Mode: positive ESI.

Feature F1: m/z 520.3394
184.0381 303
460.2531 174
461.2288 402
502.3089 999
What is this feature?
The ion is C26H51NO7P+. This scan alone may not settle the call. RT = 435 s

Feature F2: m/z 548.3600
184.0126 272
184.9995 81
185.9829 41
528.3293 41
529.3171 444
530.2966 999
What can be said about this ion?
Ion formula probably C28H53NO7P+. What was isolated is the M+2 isotope of that ion. RT = 438 s

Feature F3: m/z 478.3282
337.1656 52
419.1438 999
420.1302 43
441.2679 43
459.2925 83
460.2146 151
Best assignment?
Ion formula probably C24H49NO6P+. Some main peaks are unassigned, so the spectrum may be mixed. RT = 439 s

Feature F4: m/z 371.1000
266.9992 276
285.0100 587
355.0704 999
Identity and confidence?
Reads as siloxane background ion. This scan alone may not settle the call. RT = 443 s

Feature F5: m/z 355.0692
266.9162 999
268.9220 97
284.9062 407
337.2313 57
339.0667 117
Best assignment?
Reads as siloxane background ion. This scan alone may not settle the call. RT = 444 s

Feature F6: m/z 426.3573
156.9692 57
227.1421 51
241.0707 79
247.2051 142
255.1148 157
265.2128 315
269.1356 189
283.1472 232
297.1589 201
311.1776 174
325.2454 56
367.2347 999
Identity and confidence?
Ion formula probably C25H48NO4+. Some main peaks are unassigned, so the spectrum may be mixed. RT = 447 s

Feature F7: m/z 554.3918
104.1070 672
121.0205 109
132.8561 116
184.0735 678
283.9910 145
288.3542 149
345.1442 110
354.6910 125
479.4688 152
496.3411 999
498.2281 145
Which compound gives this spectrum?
Ion formula probably C26H57N3O7P+. This scan alone may not settle the call. RT = 449 s.
Peak formulas, by exact mass: m/z 496.3411 C24H51NO7P+ loss of C2H6N2; m/z 184.0735 C5H15NO4P+; m/z 104.1070 C5H14NO+

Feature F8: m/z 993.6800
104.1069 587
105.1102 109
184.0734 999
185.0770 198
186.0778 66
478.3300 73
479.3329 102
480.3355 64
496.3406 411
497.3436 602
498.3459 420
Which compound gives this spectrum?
Ion formula probably C48H101N2O14P2+. What was isolated is the M+2 isotope of that ion. RT = 451 s

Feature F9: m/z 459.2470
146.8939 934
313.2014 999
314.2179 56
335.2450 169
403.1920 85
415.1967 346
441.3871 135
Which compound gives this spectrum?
Ion formula probably C21H41NaO7P+. This scan alone may not settle the call. RT = 453 s

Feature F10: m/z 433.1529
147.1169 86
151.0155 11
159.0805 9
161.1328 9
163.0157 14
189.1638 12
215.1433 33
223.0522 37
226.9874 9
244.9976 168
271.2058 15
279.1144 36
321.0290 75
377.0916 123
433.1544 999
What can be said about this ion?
Mass differences fit C4H8 to 377.0916. Low-mass fragments fit 161.1328 C12H17+, 147.1169 C11H15+. Ranked ion formulas (unconfirmed): C19H31O7P2+ (score 0.41, explains 95%); C24H27NaO4P+ (score 0.11, explains 100%). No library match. RT = 455 s

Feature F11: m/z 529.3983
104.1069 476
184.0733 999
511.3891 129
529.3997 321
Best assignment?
Mass differences fit H2O to 511.3891. Low-mass fragments fit 104.1069 C5H14NO+. Possible markers: 104.1069 (choline). Ranked ion formulas (unconfirmed): C25H58N2O7P+ (score 0.19, explains 96%). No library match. RT = 460 s

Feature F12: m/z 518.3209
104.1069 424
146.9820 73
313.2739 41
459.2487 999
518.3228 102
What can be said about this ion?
Probably LPC 16:0, C24H50NO7P, as [M+Na]+. RT = 460 s.
Peak formulas, by exact mass: m/z 518.3228 C24H50NNaO7P+ precursor; m/z 459.2487 C21H41NaO7P+ loss of C3H9N; m/z 313.2739 C19H37O3+; m/z 146.9820 C2H5NaO4P+; m/z 104.1069 C5H14NO+

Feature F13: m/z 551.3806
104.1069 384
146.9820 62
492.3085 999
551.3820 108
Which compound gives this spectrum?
Mass differences fit C3H9N to 492.3085. Low-mass fragments fit 104.1069 C5H14NO+. Possible markers: 104.1069 (choline). No confident formula. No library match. RT = 461 s

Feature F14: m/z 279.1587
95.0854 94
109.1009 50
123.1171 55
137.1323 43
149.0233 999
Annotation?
[M+H]+ of C16H22O4; a weak lead is Dibutyl phthalate, CCCCOC(=O)c1ccccc1C(=O)OCCCC or something close to it. Class: Benzene and substituted derivatives. RT = 462 s.
Peak formulas, by exact mass: m/z 149.0233 C8H5O3+ loss of C8H18O; m/z 137.1323 C10H17+ loss of C6H6O4; m/z 123.1171 C9H15+ loss of C7H8O4; m/z 109.1009 C8H13+ loss of C8H10O4; m/z 95.0854 C7H11+ loss of C9H12O4
Structure candidates for C16H22O4 [M+H]+, most likely first: Dibutyl phthalate, CCCCOC(=O)c1ccccc1C(=O)OCCCC (0.51); Diisobutyl phthalate, CC(C)COC(=O)c1ccccc1C(=O)OCC(C)C (0.07); MEHP, CCCCC(CC)COC(=O)c1ccccc1C(=O)O (0.05); none of these (0.37)

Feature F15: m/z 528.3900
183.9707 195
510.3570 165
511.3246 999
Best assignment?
Ion formula probably C29H54NO7+. This scan alone may not settle the call. Some main peaks are unassigned, so the spectrum may be mixed. RT = 462 s

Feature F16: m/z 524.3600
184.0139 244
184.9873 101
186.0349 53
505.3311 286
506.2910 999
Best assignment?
Ion formula probably C26H53NO7P+. What was isolated is the M+2 isotope of that ion. RT = 464 s

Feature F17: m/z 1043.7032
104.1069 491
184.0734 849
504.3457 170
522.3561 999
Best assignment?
The ion is C52H105N2O14P2+. Class: Glycerophospholipids. RT = 466 s.
Peak formulas, by exact mass: m/z 184.0734 C5H15NO4P+; m/z 104.1069 C5H14NO+

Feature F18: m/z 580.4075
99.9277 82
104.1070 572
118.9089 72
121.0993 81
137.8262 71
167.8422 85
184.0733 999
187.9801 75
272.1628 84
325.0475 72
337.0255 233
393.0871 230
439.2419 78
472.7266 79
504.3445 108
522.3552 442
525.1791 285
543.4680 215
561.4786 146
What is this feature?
Ion formula probably C28H59N3O7P+. This scan alone may not settle the call. RT = 466 s.
Peak formulas, by exact mass: m/z 522.3552 C26H53NO7P+ loss of C2H6N2; m/z 504.3445 C26H51NO6P+ loss of C2H8N2O; m/z 272.1628 C10H27NO5P+; m/z 184.0733 C5H15NO4P+; m/z 104.1070 C5H14NO+

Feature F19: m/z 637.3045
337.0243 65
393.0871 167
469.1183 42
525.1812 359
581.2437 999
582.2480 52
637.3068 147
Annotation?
Ion formula probably C33H51O8P2+. Another ion of the same compound would help confirm this. RT = 469 s.
Peak formulas, by exact mass: m/z 637.3068 C33H51O8P2+ precursor; m/z 581.2437 C29H43O8P2+ loss of C4H8; m/z 525.1812 C25H35O8P2+ loss of C8H16; m/z 469.1183 C21H27O8P2+ loss of C12H24; m/z 393.0871 C15H23O8P2+; m/z 337.0243 C11H15O8P2+

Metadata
Species: Homo sapiens
MS platform: LTQ Velos ETD
Method: LC-MS/MS lipidomics, positive mode
Material: blood plasma
Clinical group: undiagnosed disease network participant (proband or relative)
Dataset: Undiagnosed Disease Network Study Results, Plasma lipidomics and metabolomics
